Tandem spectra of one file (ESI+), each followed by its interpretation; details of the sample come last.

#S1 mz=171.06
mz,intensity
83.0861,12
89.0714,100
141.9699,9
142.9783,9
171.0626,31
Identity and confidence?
Low-mass fragments fit 83.0861 C6H11+. No confident formula. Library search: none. RT = 0.3 min

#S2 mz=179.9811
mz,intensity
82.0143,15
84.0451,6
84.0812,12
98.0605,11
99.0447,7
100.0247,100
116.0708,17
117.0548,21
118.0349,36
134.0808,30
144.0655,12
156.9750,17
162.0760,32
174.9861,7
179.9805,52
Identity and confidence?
No confident formula. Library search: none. RT = 0.5 min

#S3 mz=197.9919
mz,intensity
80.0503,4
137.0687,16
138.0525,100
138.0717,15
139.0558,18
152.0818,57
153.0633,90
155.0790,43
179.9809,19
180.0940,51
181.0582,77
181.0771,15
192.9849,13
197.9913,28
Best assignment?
No confident formula. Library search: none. RT = 0.5 min

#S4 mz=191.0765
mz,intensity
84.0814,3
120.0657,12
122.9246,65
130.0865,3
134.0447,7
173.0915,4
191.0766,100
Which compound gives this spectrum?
Low-mass fragments fit 120.0657 C4H10NO3+. No confident formula. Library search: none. RT = 0.5 min

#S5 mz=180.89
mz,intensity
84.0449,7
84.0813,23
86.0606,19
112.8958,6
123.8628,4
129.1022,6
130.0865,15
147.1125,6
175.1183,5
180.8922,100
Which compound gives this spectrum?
No confident formula. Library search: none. RT = 0.5 min

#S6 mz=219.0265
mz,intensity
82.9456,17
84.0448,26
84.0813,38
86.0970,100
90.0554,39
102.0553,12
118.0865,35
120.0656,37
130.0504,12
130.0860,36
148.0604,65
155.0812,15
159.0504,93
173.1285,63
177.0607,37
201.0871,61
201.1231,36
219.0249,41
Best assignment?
Low-mass fragments fit 102.0553 C4H8NO2+, 90.0554 C3H8NO2+, 84.0448 C4H6NO+. Commonly read as 84.0448 (glutamate or glutamine fragment), though other structures fit. No confident formula. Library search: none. RT = 0.5 min

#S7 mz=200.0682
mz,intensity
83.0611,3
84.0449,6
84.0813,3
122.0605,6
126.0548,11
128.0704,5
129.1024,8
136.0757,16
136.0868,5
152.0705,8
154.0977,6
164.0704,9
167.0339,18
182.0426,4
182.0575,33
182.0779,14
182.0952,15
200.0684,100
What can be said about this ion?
Low-mass fragments fit 152.0705 C8H10NO2+, 136.0868 C7H10N3+, 136.0757 C8H10NO+, 126.0548 C6H8NO2+, 122.0605 C7H8NO+, 84.0449 C4H6NO+, 83.0611 C4H7N2+. Commonly read as 136.0757 (tyrosine immonium), 84.0449 (glutamate or glutamine fragment), though other structures fit. No confident formula. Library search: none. RT = 0.5 min

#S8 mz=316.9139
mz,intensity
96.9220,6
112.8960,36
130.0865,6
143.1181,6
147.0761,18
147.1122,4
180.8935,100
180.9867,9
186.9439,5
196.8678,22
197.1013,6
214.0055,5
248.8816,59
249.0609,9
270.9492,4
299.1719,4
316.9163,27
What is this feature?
Reads as inorganic or metal-containing ion. RT = 0.5 min

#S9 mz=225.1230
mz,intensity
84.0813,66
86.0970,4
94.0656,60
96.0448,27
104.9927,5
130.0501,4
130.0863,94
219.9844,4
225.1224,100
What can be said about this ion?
Low-mass fragments fit 130.0863 C6H12NO2+, 96.0448 C5H6NO+, 94.0656 C6H8N+, 84.0813 C5H10N+. Commonly read as 84.0813 (lysine or pipecolate immonium), though other structures fit. No confident formula. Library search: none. RT = 0.5 min

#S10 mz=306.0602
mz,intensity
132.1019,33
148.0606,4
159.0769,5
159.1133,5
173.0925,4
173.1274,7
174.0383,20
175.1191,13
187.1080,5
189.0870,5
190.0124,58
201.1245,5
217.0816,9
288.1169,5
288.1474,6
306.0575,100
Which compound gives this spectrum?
Low-mass fragments fit 173.0925 C7H13N2O3+, 159.0769 C6H11N2O3+, 148.0606 C5H10NO4+. No confident formula. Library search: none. RT = 0.5 min

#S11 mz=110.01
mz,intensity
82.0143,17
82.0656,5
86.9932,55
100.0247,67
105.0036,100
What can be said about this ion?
No confident formula. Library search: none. RT = 0.6 min

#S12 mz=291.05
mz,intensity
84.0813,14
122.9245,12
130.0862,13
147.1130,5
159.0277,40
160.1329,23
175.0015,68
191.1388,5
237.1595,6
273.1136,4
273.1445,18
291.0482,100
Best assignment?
Low-mass fragments fit 130.0862 C6H12NO2+, 84.0813 C5H10N+. Commonly read as 84.0813 (lysine or pipecolate immonium), though other structures fit. No confident formula. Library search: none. RT = 0.6 min

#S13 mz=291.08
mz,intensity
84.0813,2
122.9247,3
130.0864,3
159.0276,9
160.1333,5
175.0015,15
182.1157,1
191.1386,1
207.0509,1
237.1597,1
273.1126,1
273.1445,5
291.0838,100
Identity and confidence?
Low-mass fragments fit 84.0813 C5H10N+. Commonly read as 84.0813 (lysine or pipecolate immonium), though other structures fit. No confident formula. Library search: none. RT = 0.6 min

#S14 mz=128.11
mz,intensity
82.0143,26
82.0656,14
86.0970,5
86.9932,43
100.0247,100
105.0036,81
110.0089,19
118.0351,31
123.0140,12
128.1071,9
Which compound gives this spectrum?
No confident formula. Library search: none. RT = 0.6 min

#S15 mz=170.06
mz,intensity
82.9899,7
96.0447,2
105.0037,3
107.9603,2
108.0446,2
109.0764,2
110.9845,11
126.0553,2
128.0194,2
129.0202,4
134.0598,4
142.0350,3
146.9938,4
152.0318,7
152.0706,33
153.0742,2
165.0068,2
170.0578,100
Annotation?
Low-mass fragments fit 109.0764 C6H9N2+. No confident formula. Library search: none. RT = 0.6 min

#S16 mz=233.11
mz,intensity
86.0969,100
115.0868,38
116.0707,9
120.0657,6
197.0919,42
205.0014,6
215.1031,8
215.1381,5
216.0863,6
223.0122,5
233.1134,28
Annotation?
Low-mass fragments fit 120.0657 C4H10NO3+. No confident formula. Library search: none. RT = 0.7 min

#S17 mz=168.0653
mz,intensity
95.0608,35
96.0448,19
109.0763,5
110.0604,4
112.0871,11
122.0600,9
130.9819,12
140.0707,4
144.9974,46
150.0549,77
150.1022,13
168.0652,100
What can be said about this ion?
Low-mass fragments fit 122.0600 C7H8NO+, 96.0448 C5H6NO+, 95.0608 C5H7N2+. No confident formula. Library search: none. RT = 0.7 min

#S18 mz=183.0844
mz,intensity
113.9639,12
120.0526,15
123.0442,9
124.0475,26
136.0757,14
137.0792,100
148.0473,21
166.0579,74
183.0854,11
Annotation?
Composition C9H12NO3+; not identified further. The selected precursor is its M+1 isotope peak. RT = 0.7 min

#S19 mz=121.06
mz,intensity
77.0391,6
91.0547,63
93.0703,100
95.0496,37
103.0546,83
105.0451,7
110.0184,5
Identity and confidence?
No confident formula. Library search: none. RT = 0.7 min

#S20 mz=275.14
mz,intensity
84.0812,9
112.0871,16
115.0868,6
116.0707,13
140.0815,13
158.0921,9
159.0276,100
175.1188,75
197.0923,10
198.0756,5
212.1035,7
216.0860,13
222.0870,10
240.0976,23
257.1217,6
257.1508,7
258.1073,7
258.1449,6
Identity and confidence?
Low-mass fragments fit 116.0707 C5H10NO2+, 115.0868 C5H11N2O+, 112.0871 C5H10N3+, 84.0812 C5H10N+. No confident formula. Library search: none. RT = 0.7 min

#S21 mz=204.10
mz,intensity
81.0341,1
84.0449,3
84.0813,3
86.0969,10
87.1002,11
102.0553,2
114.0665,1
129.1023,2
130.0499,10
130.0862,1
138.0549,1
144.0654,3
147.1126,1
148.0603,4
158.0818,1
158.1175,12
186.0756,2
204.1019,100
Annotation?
Low-mass fragments fit 158.0818 C7H12NO3+, 138.0549 C7H8NO2+, 130.0862 C6H12NO2+, 102.0553 C4H8NO2+, 86.0969 C5H12N+, 84.0813 C5H10N+, 84.0449 C4H6NO+, 81.0341 C5H5O+. Commonly read as 86.0969 (leucine or isoleucine immonium), 84.0813 (lysine or pipecolate immonium), 84.0449 (glutamate or glutamine fragment), though other structures fit. No confident formula. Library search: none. RT = 0.8 min

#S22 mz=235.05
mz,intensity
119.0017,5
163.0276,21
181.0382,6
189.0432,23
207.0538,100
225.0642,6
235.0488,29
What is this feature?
Reads as metal adduct ion. RT = 0.8 min

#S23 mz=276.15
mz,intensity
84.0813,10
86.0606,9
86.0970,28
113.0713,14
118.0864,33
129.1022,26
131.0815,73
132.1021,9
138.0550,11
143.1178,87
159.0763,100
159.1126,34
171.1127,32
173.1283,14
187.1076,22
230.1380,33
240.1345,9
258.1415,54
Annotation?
Low-mass fragments fit 159.1126 C7H15N2O2+, 143.1178 C7H15N2O+, 131.0815 C5H11N2O2+, 129.1022 C6H13N2O+, 113.0713 C5H9N2O+, 86.0970 C5H12N+, 84.0813 C5H10N+. Commonly read as 86.0970 (leucine or isoleucine immonium), though other structures fit. No confident formula. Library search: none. RT = 0.8 min

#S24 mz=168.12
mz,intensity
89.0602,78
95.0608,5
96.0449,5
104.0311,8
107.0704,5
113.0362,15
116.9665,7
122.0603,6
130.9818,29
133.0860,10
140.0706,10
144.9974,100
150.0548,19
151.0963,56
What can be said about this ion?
No confident formula. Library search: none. RT = 0.8 min

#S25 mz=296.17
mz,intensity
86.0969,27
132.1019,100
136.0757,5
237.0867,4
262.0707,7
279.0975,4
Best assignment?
Low-mass fragments fit 132.1019 C6H14NO2+, 86.0969 C5H12N+. Commonly read as 86.0969 (leucine or isoleucine immonium), though other structures fit. No confident formula. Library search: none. RT = 0.8 min

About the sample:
Organism or sample type: Homo sapiens
Mass spectrometer: Q Exactive
Study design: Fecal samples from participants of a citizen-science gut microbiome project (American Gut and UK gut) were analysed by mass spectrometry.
Method: Q Exactive
Material: feces
Title: AMG SeedGrant
Accession: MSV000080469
